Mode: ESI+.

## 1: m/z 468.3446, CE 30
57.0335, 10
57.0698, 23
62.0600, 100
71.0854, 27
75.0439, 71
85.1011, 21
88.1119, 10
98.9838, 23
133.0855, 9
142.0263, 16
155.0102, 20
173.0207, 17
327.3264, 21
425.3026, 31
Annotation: Probably LPE O-18:0, C23H50NO6P, as [M+H]+. (p = 0.70). Retention time: 278 s.
Fragment ions: 57.0335 C3H5O+; 57.0698 C4H9+; 62.0600 C2H8NO+; 71.0854 C5H11+; 75.0439 C3H7O2+; 85.1011 C6H13+; 88.1119 C5H14N+; 98.9838 H4O4P+; 142.0263 C2H9NO4P+; 155.0102 C3H8O5P+; 173.0207 C3H10O6P+; 425.3026 C21H46O6P+

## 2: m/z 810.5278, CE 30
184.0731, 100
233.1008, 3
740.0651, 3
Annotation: Composition C44H77NO10P+; not identified further. Likely class: Glycerophospholipids. (p = 0.93). Retention time: 277 s.
Fragment ions: 184.0731 C5H15NO4P+

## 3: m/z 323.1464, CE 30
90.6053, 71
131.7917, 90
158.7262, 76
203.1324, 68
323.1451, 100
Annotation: Ion formula probably C15H24NaO6+. This ion alone may not settle the call. Some main peaks are unassigned, so the spectrum may be mixed. Retention time: 280 s.

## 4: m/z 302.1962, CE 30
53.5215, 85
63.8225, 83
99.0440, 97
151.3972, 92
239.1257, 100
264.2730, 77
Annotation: Ion formula probably C15H28NO5+. This scan alone may not settle the call. Some main peaks are unassigned, so the spectrum may be mixed. Retention time: 283 s.

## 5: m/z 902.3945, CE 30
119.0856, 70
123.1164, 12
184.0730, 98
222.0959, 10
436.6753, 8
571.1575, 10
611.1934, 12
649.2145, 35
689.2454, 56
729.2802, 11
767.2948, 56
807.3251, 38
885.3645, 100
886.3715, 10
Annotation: Fragments with one fitting formula: 123.1164 C9H15+, 119.0856 C9H11+. Formula: undetermined. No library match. Retention time: 282 s.

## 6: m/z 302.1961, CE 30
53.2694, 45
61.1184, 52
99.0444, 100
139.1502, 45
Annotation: Ion formula probably C15H28NO5+. This scan alone may not settle the call. Retention time: 277 s.

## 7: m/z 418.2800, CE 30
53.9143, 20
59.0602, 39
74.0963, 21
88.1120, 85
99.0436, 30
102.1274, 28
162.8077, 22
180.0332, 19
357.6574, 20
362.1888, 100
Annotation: Ion formula probably C21H40NO7+. This scan alone may not settle the call. Some main peaks are unassigned, so the spectrum may be mixed. The spectrum may be mixed. Retention time: 281 s.

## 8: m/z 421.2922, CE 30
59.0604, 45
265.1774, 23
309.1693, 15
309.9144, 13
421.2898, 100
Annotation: Ion formula probably C23H42NaO5+. This ion alone may not settle the call. The spectrum may be mixed. Retention time: 277 s.

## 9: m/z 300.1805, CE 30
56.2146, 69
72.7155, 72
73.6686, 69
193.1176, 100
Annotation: Ion formula probably C15H26NO5+. This scan alone may not settle the call. Some main peaks are unassigned, so the spectrum may be mixed. Retention time: 280 s.

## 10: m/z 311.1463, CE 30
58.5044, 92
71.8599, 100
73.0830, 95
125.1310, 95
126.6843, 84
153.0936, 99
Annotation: Ion formula probably C14H24NaO6+. This ion alone may not settle the call. Some main peaks are unassigned, so the spectrum may be mixed. The spectrum may be mixed. Retention time: 280 s.

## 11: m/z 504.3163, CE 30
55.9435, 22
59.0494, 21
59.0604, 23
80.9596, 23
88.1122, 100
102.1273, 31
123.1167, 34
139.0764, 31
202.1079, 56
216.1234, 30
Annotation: Fragments with one fitting formula: 123.1167 C9H15+, 102.1273 C6H16N+, 88.1122 C5H14N+, 59.0604 C2H7N2+, 59.0494 C3H7O+. Formula: undetermined. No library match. The spectrum may be mixed. Retention time: 282 s.

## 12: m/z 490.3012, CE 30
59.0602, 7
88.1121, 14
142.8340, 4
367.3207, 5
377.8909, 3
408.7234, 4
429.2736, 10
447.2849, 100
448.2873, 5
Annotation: Fragments with one fitting formula: 88.1121 C5H14N+, 59.0602 C2H7N2+. Formula: undetermined. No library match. The spectrum may be mixed. Retention time: 277 s.

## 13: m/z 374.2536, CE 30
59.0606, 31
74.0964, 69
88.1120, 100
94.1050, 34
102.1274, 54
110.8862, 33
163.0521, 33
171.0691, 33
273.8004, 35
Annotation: Ion formula probably C19H36NO6+. This scan alone may not settle the call. (p = 0.86) The spectrum may be mixed. Retention time: 281 s.
Fragment ions: 74.0964 C4H12N+; 88.1120 C5H14N+; 102.1274 C6H16N+

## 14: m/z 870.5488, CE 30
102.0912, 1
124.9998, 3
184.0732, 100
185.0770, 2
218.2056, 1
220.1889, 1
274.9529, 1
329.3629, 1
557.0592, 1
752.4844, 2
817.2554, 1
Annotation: Ion formula probably C46H81NO12P+. (p = 0.82). Retention time: 283 s.
Candidates for C46H81NO12P [M+H]+, with the chance of each: CCCCCC(O)C=CC1C(=O)CC(O)C1CCCCCCC(=O)OCC(COP(=O)(O)OCC[N+](C)(C)C)OC(=O)CCCCCCCCc1oc(CCC)c(C)c1C (0.06); CCCCCC(O)C=CC1C(=O)CC(O)C1CCCCCCC(=O)OC(COC(=O)CCCCCCCCc1oc(CCC)c(C)c1C)COP(=O)(O)OCC[N+](C)(C)C (0.06); not listed (0.88)
Fragment ions: 184.0732 C5H15NO4P+

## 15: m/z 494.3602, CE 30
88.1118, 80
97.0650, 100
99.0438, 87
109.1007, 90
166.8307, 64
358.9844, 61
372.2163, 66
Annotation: Tentatively the lipid CAR 20:0 (C27H53NO4, [M+K]+). This ion alone may not settle the call. (p = 0.64) The spectrum may be mixed. Retention time: 278 s.
Fragment ions: 88.1118 C5H14N+; 97.0650 C6H9O+; 99.0438 C5H7O2+; 109.1007 C8H13+

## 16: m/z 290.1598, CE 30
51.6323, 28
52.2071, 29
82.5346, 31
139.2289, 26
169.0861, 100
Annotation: Composition C13H24NO6+; not identified further. This scan alone may not settle the call. Some main peaks are unassigned, so the spectrum may be mixed. Retention time: 279 s.

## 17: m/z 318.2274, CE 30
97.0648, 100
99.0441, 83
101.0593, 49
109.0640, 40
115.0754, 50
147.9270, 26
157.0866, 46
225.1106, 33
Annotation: Ion formula probably C16H32NO5+. (p = 0.83) The spectrum may be mixed. Retention time: 277 s.
Fragment ions: 97.0648 C6H9O+; 99.0441 C5H7O2+; 101.0593 C5H9O2+; 109.0640 C7H9O+; 115.0754 C6H11O2+; 157.0866 C8H13O3+

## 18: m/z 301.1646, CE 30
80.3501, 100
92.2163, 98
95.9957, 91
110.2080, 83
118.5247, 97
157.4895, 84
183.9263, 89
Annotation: Ion formula probably C15H25O6+. This ion alone may not settle the call. Some main peaks are unassigned, so the spectrum may be mixed. Retention time: 280 s.

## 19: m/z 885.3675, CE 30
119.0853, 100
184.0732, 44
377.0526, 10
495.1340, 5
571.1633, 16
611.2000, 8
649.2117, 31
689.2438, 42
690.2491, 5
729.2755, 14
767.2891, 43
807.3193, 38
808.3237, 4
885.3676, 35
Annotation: Losses from the precursor: C6H6 to 807.3193. Fragments with one fitting formula: 119.0853 C9H11+. Formula: undetermined. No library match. Retention time: 283 s.

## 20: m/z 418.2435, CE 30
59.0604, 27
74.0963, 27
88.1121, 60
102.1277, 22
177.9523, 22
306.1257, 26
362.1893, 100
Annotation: Fragments with one fitting formula: 102.1277 C6H16N+, 88.1121 C5H14N+, 74.0963 C4H12N+, 59.0604 C2H7N2+. Formula: undetermined. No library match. The spectrum may be mixed. Retention time: 278 s.

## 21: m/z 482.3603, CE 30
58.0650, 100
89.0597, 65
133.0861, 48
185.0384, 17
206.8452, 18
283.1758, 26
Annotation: Ion formula probably C26H53KNO4+. This ion alone may not settle the call. (p = 0.83) The spectrum may be mixed. Retention time: 277 s.
Fragment ions: 58.0650 C3H8N+

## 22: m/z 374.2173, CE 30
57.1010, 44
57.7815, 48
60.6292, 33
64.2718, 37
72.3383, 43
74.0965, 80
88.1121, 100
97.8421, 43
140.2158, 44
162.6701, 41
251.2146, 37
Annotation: Ion formula probably C18H32NO7+. This scan alone may not settle the call. Some main peaks are unassigned, so the spectrum may be mixed. The spectrum may be mixed. Retention time: 279 s.

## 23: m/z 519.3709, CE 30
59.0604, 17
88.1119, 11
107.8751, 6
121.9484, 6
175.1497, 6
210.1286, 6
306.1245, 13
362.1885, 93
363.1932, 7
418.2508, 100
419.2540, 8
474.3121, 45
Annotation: Losses from the precursor: C2H7N to 474.3121. Fragments with one fitting formula: 88.1119 C5H14N+, 59.0604 C2H7N2+. Formula: undetermined. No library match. Retention time: 278 s.

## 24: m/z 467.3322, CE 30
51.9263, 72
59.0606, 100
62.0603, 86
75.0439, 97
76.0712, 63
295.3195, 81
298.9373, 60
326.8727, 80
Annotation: Ion formula probably C23H49NO6P+. The selected precursor is its M+1 isotope peak. The spectrum may be mixed. Retention time: 279 s.

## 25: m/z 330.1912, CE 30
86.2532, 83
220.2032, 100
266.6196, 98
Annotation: Ion formula probably C16H28NO6+. This scan alone may not settle the call. Some main peaks are unassigned, so the spectrum may be mixed. The spectrum may be mixed. Retention time: 280 s.

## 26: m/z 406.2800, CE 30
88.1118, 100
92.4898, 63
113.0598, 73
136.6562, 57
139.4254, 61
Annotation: Ion formula probably C20H40NO7+. This scan alone may not settle the call. The spectrum may be mixed. Retention time: 277 s.

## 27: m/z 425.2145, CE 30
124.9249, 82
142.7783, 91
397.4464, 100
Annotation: Ion formula probably C20H34NaO8+. This ion alone may not settle the call. Some main peaks are unassigned, so the spectrum may be mixed. The spectrum may be mixed. Retention time: 280 s.

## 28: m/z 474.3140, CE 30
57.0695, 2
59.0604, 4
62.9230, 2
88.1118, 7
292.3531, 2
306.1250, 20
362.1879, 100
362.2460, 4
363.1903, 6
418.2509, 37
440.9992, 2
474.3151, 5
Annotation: Ion formula probably C28H45NO3P+. Likely class: Benzene and substituted derivatives. (p = 0.72). Retention time: 278 s.
Candidates for C28H44NO3P [M+H]+, with the chance of each: CC(C)(C)c1ccc(OP(N)(=O)Oc2ccc(C(C)(C)C)cc2C(C)(C)C)c(C(C)(C)C)c1 (in silico) (0.18); not listed (0.82)
Fragment ions: 88.1118 C5H14N+; 306.1250 C16H21NO3P+; 362.1879 C20H29NO3P+; 418.2509 C24H37NO3P+; 474.3151 C28H45NO3P+ precursor

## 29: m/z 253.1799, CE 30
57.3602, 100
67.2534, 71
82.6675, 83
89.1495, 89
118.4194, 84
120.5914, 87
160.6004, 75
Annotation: Composition C15H25O3+; not identified further. This scan alone may not settle the call. Some main peaks are unassigned, so the spectrum may be mixed. The spectrum may be mixed. Retention time: 282 s.

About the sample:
Species: Caenorhabditis elegans
MS platform: Thermo Orbitrap ID-X Tribrid
Study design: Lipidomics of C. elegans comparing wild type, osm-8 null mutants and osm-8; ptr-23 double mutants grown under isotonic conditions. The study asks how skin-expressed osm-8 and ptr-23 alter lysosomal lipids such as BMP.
Genotype: wild type
Medium: NGM plates with OP50, 51 mM NaCl
Material: whole worms (day 1 adults)
Time: day 1 adult
Method: positive mode lipidomics, C18
Dataset: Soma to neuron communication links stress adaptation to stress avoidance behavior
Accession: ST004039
